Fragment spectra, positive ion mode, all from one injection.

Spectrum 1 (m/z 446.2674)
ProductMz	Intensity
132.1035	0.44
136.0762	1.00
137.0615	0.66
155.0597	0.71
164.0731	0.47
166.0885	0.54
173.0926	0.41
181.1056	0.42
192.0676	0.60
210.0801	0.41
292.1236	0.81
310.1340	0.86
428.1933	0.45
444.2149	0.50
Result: Best ion formula, uncertain: C20H37N4O7+. What was isolated is the M+1 isotope of that ion. Confidence 0.58. Eluted at 3.5 min.

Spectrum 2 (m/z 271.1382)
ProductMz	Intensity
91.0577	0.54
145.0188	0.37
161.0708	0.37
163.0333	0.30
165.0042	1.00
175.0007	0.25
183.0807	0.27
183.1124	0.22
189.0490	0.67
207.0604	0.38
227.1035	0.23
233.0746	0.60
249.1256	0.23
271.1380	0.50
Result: No confident formula. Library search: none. Eluted at 3.8 min.

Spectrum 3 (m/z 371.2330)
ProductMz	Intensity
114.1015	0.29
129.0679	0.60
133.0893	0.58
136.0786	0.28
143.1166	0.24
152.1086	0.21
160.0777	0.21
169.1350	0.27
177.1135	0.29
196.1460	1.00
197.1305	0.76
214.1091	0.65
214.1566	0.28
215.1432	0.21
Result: Best ion formula, uncertain: C22H31N2O3+. Eluted at 3.2 min.

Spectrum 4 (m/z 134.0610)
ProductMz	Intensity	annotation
62.0425	0.06
65.0593	0.06
89.0410	0.07
104.0500	0.12	C7H6N+ (loss of CH2O)
105.0335	0.35	C7H5O+ (loss of CH3N)
105.0580	0.21
106.0653	1.00	C7H8N+ (loss of CO)
107.0462	0.07
107.0681	0.08
116.0478	0.13
117.0594	0.41
118.0667	0.09
134.0607	0.72	C8H8NO+ precursor
Result: C8H8NO+; most likely C8H7NO as [M+H]+. No structure assigned. This scan alone may not settle the call. Confidence 0.89. Eluted at 3.0 min.
Possible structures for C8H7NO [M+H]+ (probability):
  2-Oxindole, O=C1Cc2ccccc2N1 (0.15)
  3-hydroxyindole, Oc1c[nH]c2ccccc12 (0.03)
  something else (0.82)

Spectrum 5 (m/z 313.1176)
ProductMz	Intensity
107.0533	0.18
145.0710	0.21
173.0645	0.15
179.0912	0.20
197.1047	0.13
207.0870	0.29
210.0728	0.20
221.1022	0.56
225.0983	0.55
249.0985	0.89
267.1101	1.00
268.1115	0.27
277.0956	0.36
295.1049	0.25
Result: Neutral losses: H2O to 295.1049, 2 H2O to 277.0956, CH2O2 to 267.1101. No confident formula. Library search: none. Eluted at 4.7 min.

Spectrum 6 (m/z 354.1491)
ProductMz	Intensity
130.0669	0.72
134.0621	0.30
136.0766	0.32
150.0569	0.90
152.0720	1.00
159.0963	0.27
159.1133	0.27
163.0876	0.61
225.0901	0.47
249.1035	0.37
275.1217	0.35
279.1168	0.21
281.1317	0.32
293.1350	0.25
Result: Neutral losses: C2H5NO2 to 279.1168. Fragments with one fitting formula: 136.0766 C8H10NO+. Often a marker: 136.0766 (tyrosine immonium); isomers are possible. No confident formula. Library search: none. Eluted at 3.2 min.

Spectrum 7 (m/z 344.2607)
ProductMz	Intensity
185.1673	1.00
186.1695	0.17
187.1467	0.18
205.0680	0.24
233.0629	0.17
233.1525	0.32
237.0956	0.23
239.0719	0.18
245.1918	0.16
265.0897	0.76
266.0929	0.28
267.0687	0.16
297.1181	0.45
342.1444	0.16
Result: No confident formula. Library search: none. Eluted at 3.6 min.

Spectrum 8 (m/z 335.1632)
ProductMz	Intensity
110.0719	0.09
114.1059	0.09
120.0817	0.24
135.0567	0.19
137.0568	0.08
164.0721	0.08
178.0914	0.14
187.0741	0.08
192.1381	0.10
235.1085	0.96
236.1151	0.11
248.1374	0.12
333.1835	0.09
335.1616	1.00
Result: Fragments with one fitting formula: 120.0817 C8H10N+. Often a marker: 120.0817 (phenylalanine immonium); isomers are possible. No confident formula. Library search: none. Eluted at 3.1 min.

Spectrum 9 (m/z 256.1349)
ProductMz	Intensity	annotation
100.0228	0.13
101.0625	0.09
120.0848	0.11
131.0912	0.09
136.0738	0.14
144.1030	0.09
146.0270	0.13
154.0679	0.15
156.0816	1.00	C11H10N+
157.0860	0.15
198.0568	0.16
200.0700	0.12	C12H10NO2+ (loss of C4H8)
211.0888	0.11
256.1359	0.29
Result: Best ion formula, uncertain: C16H18NO2+. This scan alone may not settle the call. Confidence 0.73. Eluted at 3.1 min.

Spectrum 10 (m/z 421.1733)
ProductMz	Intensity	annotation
110.0715	0.03
136.0774	0.06
147.0456	0.04
150.0558	0.03	C8H8NO2+
197.1323	0.04	C15H17+
243.0670	0.04
305.1606	0.11	C18H22N2NaO+
306.1599	0.05
363.1658	0.61	C20H24N2NaO3+ (loss of C2H2O2)
364.1707	0.10
375.1953	0.05
418.1897	0.03
419.1933	0.08
421.1730	1.00	C22H26N2NaO5+ precursor
Result: Best ion formula, uncertain: C22H26N2NaO5+. Confidence 0.61. Eluted at 3.3 min.

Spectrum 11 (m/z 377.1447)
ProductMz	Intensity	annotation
110.0739	0.05
120.0825	0.21
129.1042	0.07
136.0784	0.08
139.0400	0.05
156.0747	0.05
159.0905	0.08	C10H11N2+
160.0793	0.04
170.0617	0.05
261.1339	0.07
319.1377	0.52	C15H19N4O4+ (loss of C2H2O2)
320.1433	0.08
375.1581	0.06
377.1458	1.00	C17H21N4O6+ precursor
Result: Tentatively Riboflavin, Cc1cc2nc3c(=O)[nH]c(=O)nc-3n(CC(O)C(O)C(O)CO)c2cc1C (C17H20N4O6, [M+H]+). This scan alone may not settle the call. Confidence 0.51. Eluted at 3.0 min.
Possible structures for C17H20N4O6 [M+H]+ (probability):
  Riboflavin, Cc1cc2nc3c(=O)[nH]c(=O)nc-3n(CC(O)C(O)C(O)CO)c2cc1C (0.51)
  Cc1ccc2c(nc3c(=O)[nH]c(=O)nc-3n2CC(O)C(O)C(O)CO)c1C (0.07)
  something else (0.42)

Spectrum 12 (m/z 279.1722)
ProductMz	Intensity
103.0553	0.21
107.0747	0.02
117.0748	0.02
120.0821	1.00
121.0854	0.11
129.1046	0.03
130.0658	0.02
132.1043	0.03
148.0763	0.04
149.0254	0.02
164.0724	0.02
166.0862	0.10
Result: Best ion formula, uncertain: C15H23N2O3+. This scan alone may not settle the call. Eluted at 3.0 min.

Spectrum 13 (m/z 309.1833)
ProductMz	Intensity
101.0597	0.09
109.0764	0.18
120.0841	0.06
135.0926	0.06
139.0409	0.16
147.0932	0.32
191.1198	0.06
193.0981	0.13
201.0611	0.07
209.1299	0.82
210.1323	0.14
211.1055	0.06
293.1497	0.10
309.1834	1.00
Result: Fragments with one fitting formula: 109.0764 C6H9N2+. Tentative formulas, best first: C14H30O5P+ (score 0.20, explains 59%). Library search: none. Eluted at 3.0 min.

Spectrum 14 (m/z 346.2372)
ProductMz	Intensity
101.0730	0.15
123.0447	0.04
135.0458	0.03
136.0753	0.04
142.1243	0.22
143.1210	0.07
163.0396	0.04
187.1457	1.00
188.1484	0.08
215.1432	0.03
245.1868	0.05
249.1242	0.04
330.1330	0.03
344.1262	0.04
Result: The ion is C21H32NO3+. Some main peaks are unassigned, so the spectrum may be mixed. Eluted at 3.3 min.

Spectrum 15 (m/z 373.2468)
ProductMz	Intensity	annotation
120.0811	0.16	C8H10N+
129.0678	0.48
132.1027	0.12	C6H14NO2+
137.0597	0.10	C8H9O2+
141.0654	0.10	C6H9N2O2+
146.0646	0.10
164.0774	0.17
169.1328	0.25	C9H17N2O+
196.1461	1.00
197.1298	0.82
214.1093	0.22
214.1546	0.46	C10H20N3O2+
233.1674	0.17
371.1764	0.10
Result: C17H33N4O5+; most likely C17H32N4O5 as [M+H]+. No structure assigned. This scan alone may not settle the call. Confidence 0.80. Eluted at 3.1 min.

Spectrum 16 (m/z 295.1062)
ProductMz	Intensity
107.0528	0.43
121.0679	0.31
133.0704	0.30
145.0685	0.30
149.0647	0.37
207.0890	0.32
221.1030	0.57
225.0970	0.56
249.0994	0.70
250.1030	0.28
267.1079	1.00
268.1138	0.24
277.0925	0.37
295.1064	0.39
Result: Neutral losses: CH2O2 to 249.0994. No confident formula. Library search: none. Eluted at 4.7 min.

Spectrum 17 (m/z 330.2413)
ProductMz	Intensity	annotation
119.0499	0.27	C8H7O+
120.0846	0.14
129.1053	0.10
136.0764	1.00	C8H10NO+
137.0827	0.13
139.0406	0.10
185.1654	0.33	C10H21N2O+
190.0849	0.12
214.0904	0.13
217.1558	0.13	C10H21N2O3+
227.0995	0.13
283.0614	0.10
286.1139	0.13
312.1309	0.12
Result: Best ion formula, uncertain: C16H32N3O4+. This scan alone may not settle the call. Confidence 0.78. Eluted at 3.0 min.
Possible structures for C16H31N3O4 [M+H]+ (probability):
  Val-Val-Ile, CCC(C)C(NC(=O)C(NC(=O)C(N)C(C)C)C(C)C)C(=O)O (0.26)
  COC(=O)C(NC(=O)C(NC(=O)C(N)C(C)C)C(C)C)C(C)C (0.04)
  something else (0.70)

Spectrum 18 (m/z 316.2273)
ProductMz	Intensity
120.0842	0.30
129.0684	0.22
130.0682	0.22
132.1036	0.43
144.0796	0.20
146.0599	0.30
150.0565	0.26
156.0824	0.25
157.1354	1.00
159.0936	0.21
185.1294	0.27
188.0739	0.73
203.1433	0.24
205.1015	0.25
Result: Best ion formula, uncertain: C20H30NO2+. Some main peaks are unassigned, so the spectrum may be mixed. Eluted at 3.5 min.

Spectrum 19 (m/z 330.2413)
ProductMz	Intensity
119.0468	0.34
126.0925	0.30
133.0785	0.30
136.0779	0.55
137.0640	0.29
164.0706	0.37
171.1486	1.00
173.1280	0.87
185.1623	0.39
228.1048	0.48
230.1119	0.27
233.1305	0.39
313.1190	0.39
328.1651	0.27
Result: Best ion formula, uncertain: C16H32N3O4+. This scan alone may not settle the call. Some main peaks are unassigned, so the spectrum may be mixed. Eluted at 3.2 min.

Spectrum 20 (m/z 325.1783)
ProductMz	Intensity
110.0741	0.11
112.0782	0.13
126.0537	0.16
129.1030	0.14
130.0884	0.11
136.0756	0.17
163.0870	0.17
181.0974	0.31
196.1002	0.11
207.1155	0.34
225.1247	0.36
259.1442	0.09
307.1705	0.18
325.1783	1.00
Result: Fragments with one fitting formula: 129.1030 C6H13N2O+. No confident formula. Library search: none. Eluted at 3.1 min.

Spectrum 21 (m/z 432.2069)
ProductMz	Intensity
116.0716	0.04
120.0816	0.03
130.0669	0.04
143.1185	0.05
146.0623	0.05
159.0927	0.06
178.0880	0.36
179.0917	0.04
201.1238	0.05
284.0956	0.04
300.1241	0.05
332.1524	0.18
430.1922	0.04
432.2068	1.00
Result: Fragments with one fitting formula: 143.1185 C7H15N2O+, 120.0816 C8H10N+, 116.0716 C5H10NO2+. No confident formula. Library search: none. Eluted at 3.2 min.

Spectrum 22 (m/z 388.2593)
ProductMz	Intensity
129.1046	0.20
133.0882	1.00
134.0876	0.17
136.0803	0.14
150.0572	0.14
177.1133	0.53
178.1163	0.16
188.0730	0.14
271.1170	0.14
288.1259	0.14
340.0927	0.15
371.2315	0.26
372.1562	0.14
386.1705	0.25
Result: Neutral losses: NH3 to 371.2315. No confident formula. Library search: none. Eluted at 3.2 min.

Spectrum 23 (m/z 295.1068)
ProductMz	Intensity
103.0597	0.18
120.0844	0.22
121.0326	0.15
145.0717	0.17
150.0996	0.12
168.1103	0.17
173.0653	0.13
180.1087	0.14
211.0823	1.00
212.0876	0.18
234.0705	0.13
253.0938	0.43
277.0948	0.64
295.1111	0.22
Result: Best ion formula, uncertain: C17H15N2O3+. Some main peaks are unassigned, so the spectrum may be mixed. Eluted at 4.4 min.

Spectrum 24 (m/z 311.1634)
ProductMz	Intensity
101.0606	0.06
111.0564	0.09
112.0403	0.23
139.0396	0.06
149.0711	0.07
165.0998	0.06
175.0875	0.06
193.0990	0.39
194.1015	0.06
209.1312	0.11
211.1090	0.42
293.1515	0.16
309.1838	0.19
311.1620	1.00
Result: Neutral losses: H2O to 293.1515. Fragments with one fitting formula: 112.0403 C5H6NO2+, 101.0606 C5H9O2+. No confident formula. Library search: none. Eluted at 3.0 min.

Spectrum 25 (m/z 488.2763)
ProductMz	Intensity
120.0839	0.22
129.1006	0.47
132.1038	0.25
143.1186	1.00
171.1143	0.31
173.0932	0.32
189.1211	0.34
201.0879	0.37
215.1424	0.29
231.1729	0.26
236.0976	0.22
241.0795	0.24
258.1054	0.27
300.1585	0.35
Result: Fragments with one fitting formula: 143.1186 C7H15N2O+. No confident formula. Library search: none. Eluted at 3.0 min.

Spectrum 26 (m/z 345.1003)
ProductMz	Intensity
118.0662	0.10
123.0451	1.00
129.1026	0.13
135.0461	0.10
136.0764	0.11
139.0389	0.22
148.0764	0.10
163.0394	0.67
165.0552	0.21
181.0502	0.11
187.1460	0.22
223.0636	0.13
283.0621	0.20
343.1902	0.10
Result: Fragments with one fitting formula: 136.0764 C8H10NO+. Tentative formulas, best first: C16H17N4O3S+ (score 0.31, explains 87%). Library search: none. Eluted at 3.1 min.

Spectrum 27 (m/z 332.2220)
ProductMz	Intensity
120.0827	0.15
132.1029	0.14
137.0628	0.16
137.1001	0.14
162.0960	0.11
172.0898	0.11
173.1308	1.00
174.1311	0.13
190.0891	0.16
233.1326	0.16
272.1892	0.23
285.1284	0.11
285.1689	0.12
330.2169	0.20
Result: Best ion formula, uncertain: C20H30NO3+. Eluted at 3.5 min.

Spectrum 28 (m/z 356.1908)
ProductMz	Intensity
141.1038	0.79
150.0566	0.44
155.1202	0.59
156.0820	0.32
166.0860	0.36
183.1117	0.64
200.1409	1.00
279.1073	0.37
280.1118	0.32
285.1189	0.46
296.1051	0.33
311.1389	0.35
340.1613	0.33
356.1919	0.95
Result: No confident formula. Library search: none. Eluted at 3.4 min.

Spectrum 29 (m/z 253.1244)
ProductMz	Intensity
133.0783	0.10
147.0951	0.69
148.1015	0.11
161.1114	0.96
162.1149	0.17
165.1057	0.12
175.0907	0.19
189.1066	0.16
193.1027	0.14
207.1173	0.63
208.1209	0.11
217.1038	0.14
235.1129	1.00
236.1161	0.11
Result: Neutral losses: H2O to 235.1129, 2 H2O to 217.1038, CH2O2 to 207.1173, CH2O2 + H2O to 189.1066. No confident formula. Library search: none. Eluted at 3.7 min.

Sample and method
Organisms in the study include: Homo sapiens, Rattus norvegicus
Acquired on: maXis
Preparation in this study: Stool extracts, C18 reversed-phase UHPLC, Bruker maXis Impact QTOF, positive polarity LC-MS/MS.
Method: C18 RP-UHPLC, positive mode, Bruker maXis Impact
Material: stool
Data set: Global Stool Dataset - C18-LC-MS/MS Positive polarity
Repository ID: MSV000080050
